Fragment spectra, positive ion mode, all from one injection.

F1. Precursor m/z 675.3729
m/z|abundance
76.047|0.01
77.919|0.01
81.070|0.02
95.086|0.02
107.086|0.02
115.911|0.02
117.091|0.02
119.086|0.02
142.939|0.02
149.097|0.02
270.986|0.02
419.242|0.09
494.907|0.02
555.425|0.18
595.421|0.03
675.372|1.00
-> By mass alone: 149.097 C10H13O+, 119.086 C9H11+, 117.091 C6H13O2+, 107.086 C8H11+, 95.086 C7H11+, 81.070 C6H9+. Elutes at 8.1 min.

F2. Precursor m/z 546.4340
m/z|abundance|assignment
79.054|0.08|C6H7+
81.070|0.14|C6H9+
83.086|0.16|C6H11+
85.101|0.09|C6H13+
95.086|0.16|C7H11+
97.101|0.47|C7H13+
102.015|0.05|
107.086|0.23|C8H11+
109.101|0.22|C8H13+
125.096|0.61|
135.080|0.16|
153.091|0.13|C9H13O2+
160.825|0.07|
189.113|0.34|C9H17O4+
217.144|0.25|C11H21O4+
227.129|0.23|C12H19O4+
273.170|0.39|C14H25O5+
313.274|1.00|
511.401|0.65|
-> Best ion formula, uncertain: C28H61NNaO7+. This ion alone may not settle the call. Elutes at 8.4 min.

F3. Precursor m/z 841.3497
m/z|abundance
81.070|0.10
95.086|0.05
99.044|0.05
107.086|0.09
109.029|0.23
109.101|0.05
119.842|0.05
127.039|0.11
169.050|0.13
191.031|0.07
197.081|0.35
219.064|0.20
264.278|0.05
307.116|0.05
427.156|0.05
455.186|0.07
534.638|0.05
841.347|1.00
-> By mass alone: 127.039 C6H7O3+, 109.101 C8H13+, 109.029 C6H5O2+, 107.086 C8H11+, 99.044 C5H7O2+, 95.086 C7H11+, 81.070 C6H9+. Elutes at 7.1 min.

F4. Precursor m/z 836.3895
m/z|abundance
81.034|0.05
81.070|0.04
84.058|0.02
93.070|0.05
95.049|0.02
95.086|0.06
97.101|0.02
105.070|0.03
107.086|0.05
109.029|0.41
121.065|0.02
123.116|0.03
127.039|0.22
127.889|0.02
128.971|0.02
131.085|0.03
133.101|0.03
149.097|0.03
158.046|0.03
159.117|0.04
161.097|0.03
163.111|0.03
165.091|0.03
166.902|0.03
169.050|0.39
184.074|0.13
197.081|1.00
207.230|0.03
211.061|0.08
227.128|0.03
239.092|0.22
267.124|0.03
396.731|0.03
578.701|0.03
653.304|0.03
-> By mass alone: 169.050 C8H9O4+, 127.039 C6H7O3+, 109.029 C6H5O2+, 95.086 C7H11+, 93.070 C7H9+. Elutes at 7.2 min.

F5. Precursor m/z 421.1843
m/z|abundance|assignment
107.049|0.03|
129.070|0.04|C10H9+
131.086|0.06|C10H11+
137.060|0.03|
147.044|0.05|C9H7O2+
147.081|0.03|
149.060|0.04|C9H9O2+
153.055|0.03|
157.065|0.04|C11H9O+
159.081|0.10|C11H11O+
161.060|0.02|
161.096|0.04|
163.076|0.02|
167.071|0.12|C9H11O3+
171.081|0.03|
175.076|0.15|C11H11O2+
181.086|0.12|C10H13O3+
187.076|0.11|C12H11O2+
189.091|0.05|C12H13O2+
193.086|0.02|
204.079|0.04|
219.102|0.03|
221.118|0.03|
231.102|0.05|C14H15O3+
249.113|1.00|C14H17O4+
269.081|0.02|
271.096|0.02|
301.108|0.04|
329.139|0.03|
346.144|0.05|
347.150|0.06|C19H23O6+ (C3H6O2 lost)
403.172|0.02|
-> Tentatively Lyoniresinol, COc1cc(C2c3c(cc(OC)c(O)c3OC)CC(CO)C2CO)cc(OC)c1O or a related isomer (C22H28O8, [M+H]+). Elutes at 2.9 min.
Structure candidates for C22H28O8 [M+H]+, most likely first: Lyoniresinol, COc1cc(C2c3c(cc(OC)c(O)c3OC)CC(CO)C2CO)cc(OC)c1O (21%) | COc1cc(CC2COC(c3cc(OC)c(O)c(OC)c3)C2CO)cc(OC)c1O (4%) | something else (75%)

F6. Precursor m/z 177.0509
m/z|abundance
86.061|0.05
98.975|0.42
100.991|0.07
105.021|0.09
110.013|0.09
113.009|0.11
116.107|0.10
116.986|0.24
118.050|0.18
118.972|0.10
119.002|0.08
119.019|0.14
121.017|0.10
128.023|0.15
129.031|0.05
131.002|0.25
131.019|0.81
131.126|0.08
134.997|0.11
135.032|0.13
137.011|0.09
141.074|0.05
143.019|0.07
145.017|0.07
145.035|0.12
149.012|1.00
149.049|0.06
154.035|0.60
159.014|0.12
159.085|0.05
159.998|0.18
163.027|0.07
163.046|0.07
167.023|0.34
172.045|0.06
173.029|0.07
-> By mass alone: 118.050 C4H8NO3+. Elutes at 0.3 min.

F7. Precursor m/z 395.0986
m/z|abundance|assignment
81.034|0.03|
91.054|0.03|
93.070|0.02|
97.029|0.02|
99.044|0.04|C5H7O2+
109.029|0.07|C6H5O2+
109.065|0.02|
119.049|0.10|C8H7O+
123.081|0.02|
125.096|0.03|
127.039|0.04|C6H7O3+
147.044|1.00|C9H7O2+
-> Best ion formula, uncertain: C18H19O10+. Elutes at 3.8 min.

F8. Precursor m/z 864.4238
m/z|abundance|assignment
81.034|0.05|C5H5O+
109.029|0.36|C6H5O2+
127.039|0.22|C6H7O3+
169.050|0.28|C8H9O4+
197.081|1.00|C10H13O4+
239.092|0.12|C12H15O5+
267.123|0.17|C14H19O5+
-> Best ion formula, uncertain: C40H66NO19+. Elutes at 7.5 min.
Structure candidates for C40H62O19 [M+NH4]+, most likely first: Sucrose acetate isobutyrate, CC(=O)OCC1OC(OC2(COC(C)=O)OC(COC(=O)C(C)C)C(OC(=O)C(C)C)C2OC(=O)C(C)C)C(OC(=O)C(C)C)C(OC(=O)C(C)C)C1OC(=O)C(C)C (48%) | CC(=O)OCC1OC(OC2(COC(=O)C(C)C)OC(COC(C)=O)C(OC(=O)C(C)C)C2OC(=O)C(C)C)C(OC(=O)C(C)C)C(OC(=O)C(C)C)C1OC(=O)C(C)C (4%) | something else (48%)

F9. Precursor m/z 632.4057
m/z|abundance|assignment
79.055|0.13|C6H7+
81.070|0.19|C6H9+
83.049|0.15|C5H7O+
83.086|0.14|C6H11+
91.054|0.08|C7H7+
93.070|0.20|C7H9+
95.049|0.14|C6H7O+
95.086|0.24|C7H11+
97.102|0.52|C7H13+
105.070|0.19|C8H9+
107.086|0.34|C8H11+
109.065|0.08|C7H9O+
109.102|0.18|C8H13+
119.086|0.10|C9H11+
121.101|0.12|
125.096|0.83|
127.075|0.08|C7H11O2+
133.101|0.08|C10H13+
135.081|0.13|
143.107|0.11|C8H15O2+
147.117|0.16|C11H15+
151.112|0.09|C10H15O+
153.091|0.11|C9H13O2+
167.107|0.08|C10H15O2+
171.102|0.13|C9H15O3+
189.112|0.55|C9H17O4+
227.128|1.00|C12H19O4+
245.139|0.20|C12H21O5+
391.248|0.09|
397.222|0.17|
409.259|0.40|
415.235|0.25|
427.233|0.09|
561.342|0.09|
579.354|0.19|
614.380|0.07|
-> Best ion formula, uncertain: C29H62NO11S+. This ion alone may not settle the call. Elutes at 5.6 min.

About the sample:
Species named by the depositors: Homo sapiens
Acquired on: Q Exactive
Extract: ethanol
Setting: house
Material: surface swab
Dataset: Homechem LCMS data
MassIVE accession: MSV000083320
